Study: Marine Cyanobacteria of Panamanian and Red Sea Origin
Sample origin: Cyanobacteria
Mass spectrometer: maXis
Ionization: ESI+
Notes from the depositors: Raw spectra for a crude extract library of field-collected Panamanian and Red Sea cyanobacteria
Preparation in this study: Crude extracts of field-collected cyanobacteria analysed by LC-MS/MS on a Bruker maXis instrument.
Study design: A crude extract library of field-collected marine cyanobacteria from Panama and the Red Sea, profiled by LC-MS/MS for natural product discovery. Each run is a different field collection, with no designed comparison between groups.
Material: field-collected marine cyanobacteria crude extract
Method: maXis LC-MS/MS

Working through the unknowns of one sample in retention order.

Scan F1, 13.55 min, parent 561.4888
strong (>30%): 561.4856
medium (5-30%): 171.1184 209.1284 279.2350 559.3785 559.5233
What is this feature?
Best ion formula, uncertain: C36H65O4+. This spectrum alone may not be enough to confirm it.

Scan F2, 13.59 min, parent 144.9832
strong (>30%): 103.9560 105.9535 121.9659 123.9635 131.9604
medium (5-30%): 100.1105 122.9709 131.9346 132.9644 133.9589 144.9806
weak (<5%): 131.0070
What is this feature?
Reads as inorganic or metal-containing ion.

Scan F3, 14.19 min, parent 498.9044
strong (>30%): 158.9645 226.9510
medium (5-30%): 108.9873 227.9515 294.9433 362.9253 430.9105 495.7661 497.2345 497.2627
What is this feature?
Reads as inorganic or metal-containing ion.

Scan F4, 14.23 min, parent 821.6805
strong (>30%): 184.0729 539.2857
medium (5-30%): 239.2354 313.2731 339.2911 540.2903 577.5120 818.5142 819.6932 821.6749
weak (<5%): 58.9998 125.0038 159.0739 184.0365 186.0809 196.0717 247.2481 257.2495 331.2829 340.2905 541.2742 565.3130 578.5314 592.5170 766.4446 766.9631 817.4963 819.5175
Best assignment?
A weak lead: PC 37:0, C45H90NO8P, [M+NH4]+.
Assigned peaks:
  184.0729 C5H15NO4P+
  239.2354 C16H31O+
  313.2731 C19H37O3+
  821.6749 C45H94N2O8P+ (precursor)

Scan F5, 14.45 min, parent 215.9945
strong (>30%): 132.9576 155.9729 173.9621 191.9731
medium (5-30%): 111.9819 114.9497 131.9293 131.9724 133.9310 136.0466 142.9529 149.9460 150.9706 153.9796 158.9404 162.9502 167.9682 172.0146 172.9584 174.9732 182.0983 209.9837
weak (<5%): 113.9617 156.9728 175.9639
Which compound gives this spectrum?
Reads as inorganic or metal-containing ion.
